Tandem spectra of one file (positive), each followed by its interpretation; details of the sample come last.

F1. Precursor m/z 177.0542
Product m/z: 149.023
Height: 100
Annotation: Tentatively Monoethyl phthalate, CCOC(=O)c1ccccc1C(=O)O (C10H10O4, [M+H-H2O]+). Confidence 0.57. It comes off at 474 s.
Annotated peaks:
149.023 C8H5O3+
Candidates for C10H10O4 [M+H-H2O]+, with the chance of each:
Monoethyl phthalate, CCOC(=O)c1ccccc1C(=O)O: 57%
other: 43%

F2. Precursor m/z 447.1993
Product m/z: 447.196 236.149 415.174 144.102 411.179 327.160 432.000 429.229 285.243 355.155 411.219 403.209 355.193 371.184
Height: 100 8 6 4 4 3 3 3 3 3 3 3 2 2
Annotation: Best ion formula, uncertain: C24H31O8+. A better scan would help confirm this. It comes off at 524 s.

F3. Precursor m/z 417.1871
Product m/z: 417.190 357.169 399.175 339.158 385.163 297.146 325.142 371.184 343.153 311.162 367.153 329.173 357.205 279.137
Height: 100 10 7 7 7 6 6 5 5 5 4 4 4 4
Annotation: Losses from the precursor: H2O to 399.175. Candidate ion formulas, none certain: C21H30NaO7+ (score 0.51, explains 66%). Top candidate: [M+Na]+ of C21H30O7. If C21H30NaO7+: fragments: 399.175 C21H28NaO6+, 357.169 C21H25O5+, 343.153 C20H23O5+, 339.158 C21H23O4+, 329.173 C20H25O4+, 325.142 C20H21O4+, 311.162 C20H23O3+, 297.146 C19H21O3+, 279.137 C19H19O2+. It comes off at 477 s.

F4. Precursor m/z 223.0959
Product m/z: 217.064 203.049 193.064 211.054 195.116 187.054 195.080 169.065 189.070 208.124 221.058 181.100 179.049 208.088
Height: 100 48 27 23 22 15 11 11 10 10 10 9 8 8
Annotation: Composition C12H15O4+; not identified further. A better scan would help confirm this. It comes off at 475 s.

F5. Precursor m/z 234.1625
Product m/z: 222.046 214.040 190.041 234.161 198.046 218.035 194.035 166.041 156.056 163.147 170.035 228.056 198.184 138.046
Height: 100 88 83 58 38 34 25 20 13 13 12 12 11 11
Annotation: Best ion formula, uncertain: C12H25ClNO+. A better scan would help confirm this. It comes off at 529 s.

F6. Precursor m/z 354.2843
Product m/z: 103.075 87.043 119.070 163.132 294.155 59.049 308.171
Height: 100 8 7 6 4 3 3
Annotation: Ion C17H40NO6+, likely [M+NH4]+ of C17H36O6; structure open. Likely class: Organooxygen compounds. A better scan would help confirm this. Confidence 0.88. It comes off at 532 s.
Annotated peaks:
87.043 C4H7O2+
103.075 C5H11O2+
119.070 C5H11O3+
163.132 C8H19O3+
Candidates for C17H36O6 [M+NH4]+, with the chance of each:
CCCCOCCOCCOCOCCOCCOCCCC: 38%
other: 62%

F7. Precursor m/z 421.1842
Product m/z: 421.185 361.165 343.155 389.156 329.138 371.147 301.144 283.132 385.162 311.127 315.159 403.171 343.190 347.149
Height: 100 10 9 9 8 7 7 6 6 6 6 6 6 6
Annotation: Ion C22H29O8+, likely [M+H]+ of C22H28O8; structure open. Confidence 0.88. It comes off at 466 s.
Annotated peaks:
283.132 C18H19O3+
311.127 C19H19O4+
315.159 C19H23O4+
329.138 C19H21O5+
343.190 C21H27O4+
347.149 C19H23O6+
371.147 C21H23O6+
385.162 C22H25O6+
421.185 C22H29O8+ (precursor)

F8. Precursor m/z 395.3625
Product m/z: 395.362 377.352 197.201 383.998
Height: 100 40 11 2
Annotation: Best ion formula, uncertain: C24H47N2O2+. Confidence 0.78. It comes off at 546 s.
Annotated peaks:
197.201 C12H25N2+
377.352 C24H45N2O+
395.362 C24H47N2O2+ (precursor)
Candidates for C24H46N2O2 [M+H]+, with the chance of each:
1,14-diazacyclohexacosane-2,15-dione, O=C1CCCCCCCCCCCNC(=O)CCCCCCCCCCCN1: 35%
other: 65%

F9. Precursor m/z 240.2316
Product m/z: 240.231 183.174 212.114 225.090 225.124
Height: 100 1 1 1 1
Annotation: Best ion formula, uncertain: C15H30NO+. Possibly formed in the source. It comes off at 453 s.

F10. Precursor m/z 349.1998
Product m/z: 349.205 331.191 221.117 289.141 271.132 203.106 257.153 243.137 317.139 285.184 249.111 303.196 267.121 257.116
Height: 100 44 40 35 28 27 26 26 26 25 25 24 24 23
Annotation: Losses from the precursor: CH2O2 + H2O to 285.184. It comes off at 472 s.

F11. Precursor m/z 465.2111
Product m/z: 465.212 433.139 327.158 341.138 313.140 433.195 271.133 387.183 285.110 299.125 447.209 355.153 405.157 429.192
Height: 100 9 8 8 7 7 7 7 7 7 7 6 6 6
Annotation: Best ion formula, uncertain: C24H33O9+. It comes off at 458 s.

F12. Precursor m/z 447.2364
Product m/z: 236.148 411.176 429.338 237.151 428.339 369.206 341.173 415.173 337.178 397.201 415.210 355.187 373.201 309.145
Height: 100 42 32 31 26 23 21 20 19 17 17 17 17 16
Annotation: Best ion formula, uncertain: C25H35O7+. It comes off at 541 s.

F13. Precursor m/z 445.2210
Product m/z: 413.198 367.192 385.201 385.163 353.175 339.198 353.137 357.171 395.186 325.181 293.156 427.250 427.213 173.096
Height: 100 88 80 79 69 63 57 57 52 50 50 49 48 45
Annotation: Composition C25H33O7+; not identified further. It comes off at 520 s.

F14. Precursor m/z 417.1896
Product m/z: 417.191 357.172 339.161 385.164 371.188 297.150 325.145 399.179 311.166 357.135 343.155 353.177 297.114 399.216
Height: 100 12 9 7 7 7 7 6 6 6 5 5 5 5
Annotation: Best ion formula, uncertain: C23H29O7+. This ion alone may not settle the call. It comes off at 456 s.

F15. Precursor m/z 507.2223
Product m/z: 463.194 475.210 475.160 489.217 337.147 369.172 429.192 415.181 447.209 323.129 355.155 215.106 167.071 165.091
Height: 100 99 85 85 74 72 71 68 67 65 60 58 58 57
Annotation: Best ion formula, uncertain: C26H35O10+. A better scan would help confirm this. It comes off at 441 s.

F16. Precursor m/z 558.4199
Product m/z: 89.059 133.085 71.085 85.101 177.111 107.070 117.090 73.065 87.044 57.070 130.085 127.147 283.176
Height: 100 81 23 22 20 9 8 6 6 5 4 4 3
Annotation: Tentatively CCCCCCCCCOCCOCCOCCOCCOCCOCCOCCOCCOCCO (C27H56O10, [M+NH4]+). Likely class: Organooxygen compounds. Confidence 0.54. It comes off at 543 s.
Annotated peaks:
57.070 C4H9+
71.085 C5H11+
73.065 C4H9O+
85.101 C6H13+
87.044 C4H7O2+
89.059 C4H9O2+
107.070 C4H11O3+
117.090 C6H13O2+
133.085 C6H13O3+
177.111 C8H17O4+
Candidates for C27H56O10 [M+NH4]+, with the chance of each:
CCCCCCCCCOCCOCCOCCOCCOCCOCCOCCOCCOCCO: 54%
other: 46%

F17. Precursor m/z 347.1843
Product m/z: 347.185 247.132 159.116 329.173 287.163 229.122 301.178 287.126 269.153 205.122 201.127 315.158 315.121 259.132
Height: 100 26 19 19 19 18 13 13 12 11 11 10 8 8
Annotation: Composition C20H27O5+; not identified further. A better scan would help confirm this. Confidence 0.97. It comes off at 458 s.
Annotated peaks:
159.116 C12H15+
201.127 C14H17O+
205.122 C13H17O2+
229.122 C15H17O2+
247.132 C15H19O3+
259.132 C16H19O3+
269.153 C18H21O2+
287.126 C17H19O4+
287.163 C18H23O3+
301.178 C19H25O3+
315.158 C19H23O4+
329.173 C20H25O4+
347.185 C20H27O5+ (precursor)

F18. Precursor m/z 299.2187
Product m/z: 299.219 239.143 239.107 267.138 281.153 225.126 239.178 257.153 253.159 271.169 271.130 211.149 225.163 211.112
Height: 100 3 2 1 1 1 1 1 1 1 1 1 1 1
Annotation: Composition C15H32NaO4+; not identified further. This ion alone may not settle the call. It comes off at 545 s.

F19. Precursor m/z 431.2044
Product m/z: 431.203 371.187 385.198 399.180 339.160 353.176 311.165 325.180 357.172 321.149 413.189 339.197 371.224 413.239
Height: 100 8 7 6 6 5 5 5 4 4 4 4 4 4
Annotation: Composition C24H31O7+; not identified further. A better scan would help confirm this. It comes off at 533 s.

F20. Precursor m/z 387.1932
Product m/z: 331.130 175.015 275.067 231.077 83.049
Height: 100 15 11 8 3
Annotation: Losses from the precursor: C4H8 to 331.130. Candidate ion formulas, none certain: C19H32O6P+ (score 0.25, explains 91%). It comes off at 509 s.

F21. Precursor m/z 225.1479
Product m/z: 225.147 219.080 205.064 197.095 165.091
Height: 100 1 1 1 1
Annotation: Best ion formula, uncertain: C13H21O3+. It comes off at 452 s.

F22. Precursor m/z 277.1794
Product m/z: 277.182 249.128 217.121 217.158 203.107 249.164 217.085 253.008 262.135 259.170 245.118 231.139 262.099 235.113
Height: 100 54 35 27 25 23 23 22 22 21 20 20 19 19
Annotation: Composition C17H25O3+; not identified further. It comes off at 546 s.

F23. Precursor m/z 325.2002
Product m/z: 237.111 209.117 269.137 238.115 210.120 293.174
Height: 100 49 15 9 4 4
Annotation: Ion C18H29O5+, likely [M+H]+ of C18H28O5; structure open. Confidence 0.82. It comes off at 549 s.
Annotated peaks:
209.117 C12H17O3+
237.111 C13H17O4+
269.137 C14H21O5+

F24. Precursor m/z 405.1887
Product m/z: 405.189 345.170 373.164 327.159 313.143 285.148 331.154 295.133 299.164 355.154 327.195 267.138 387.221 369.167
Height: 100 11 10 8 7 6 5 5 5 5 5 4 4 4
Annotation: Ion C22H29O7+, likely [M+H]+ of C22H28O7; structure open. Confidence 0.89. It comes off at 506 s.
Annotated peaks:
285.148 C18H21O3+
295.133 C19H19O3+
299.164 C19H23O3+
313.143 C19H21O4+
327.159 C20H23O4+
327.195 C21H27O3+
331.154 C19H23O5+
369.167 C22H25O5+
373.164 C21H25O6+
405.189 C22H29O7+ (precursor)

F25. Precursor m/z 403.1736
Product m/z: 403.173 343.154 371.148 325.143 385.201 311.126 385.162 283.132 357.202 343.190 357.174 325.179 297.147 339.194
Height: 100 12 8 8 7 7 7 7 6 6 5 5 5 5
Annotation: Likely metal adduct ion. Confidence 0.57. It comes off at 442 s.

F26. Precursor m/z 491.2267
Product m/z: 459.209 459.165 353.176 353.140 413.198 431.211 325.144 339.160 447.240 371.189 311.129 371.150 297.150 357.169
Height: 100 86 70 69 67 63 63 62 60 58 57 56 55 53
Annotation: Best ion formula, uncertain: C26H35O9+. A better scan would help confirm this. It comes off at 480 s.

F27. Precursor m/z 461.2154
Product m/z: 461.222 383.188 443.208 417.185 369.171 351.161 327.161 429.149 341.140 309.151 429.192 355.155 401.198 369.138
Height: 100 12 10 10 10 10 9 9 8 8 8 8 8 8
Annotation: Best ion formula, uncertain: C25H33O8+. A better scan would help confirm this. It comes off at 449 s.

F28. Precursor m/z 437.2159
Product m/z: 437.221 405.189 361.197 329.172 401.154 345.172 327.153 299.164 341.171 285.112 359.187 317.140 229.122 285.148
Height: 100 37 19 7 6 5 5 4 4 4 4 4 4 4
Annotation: Probably not a sample metabolite as such: calcium adduct ion, CaC18H36N3O5Na+. Confidence 0.58. It comes off at 499 s.

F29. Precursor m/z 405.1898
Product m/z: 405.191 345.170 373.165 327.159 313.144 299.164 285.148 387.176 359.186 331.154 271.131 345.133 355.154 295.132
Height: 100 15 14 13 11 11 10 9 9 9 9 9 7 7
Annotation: Ion C22H29O7+, likely [M+H]+ of C22H28O7; structure open. Confidence 0.90. It comes off at 469 s.
Annotated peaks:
271.131 C17H19O3+
285.148 C18H21O3+
295.132 C19H19O3+
299.164 C19H23O3+
327.159 C20H23O4+
345.133 C19H21O6+
355.154 C21H23O5+
373.165 C21H25O6+
405.191 C22H29O7+ (precursor)

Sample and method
Source given for the study: environmental samples
MS platform: Q Exactive
Sample: setting: California Current Ecosystem, deep water (>500 m); material: deep seawater dissolved organic matter
Study: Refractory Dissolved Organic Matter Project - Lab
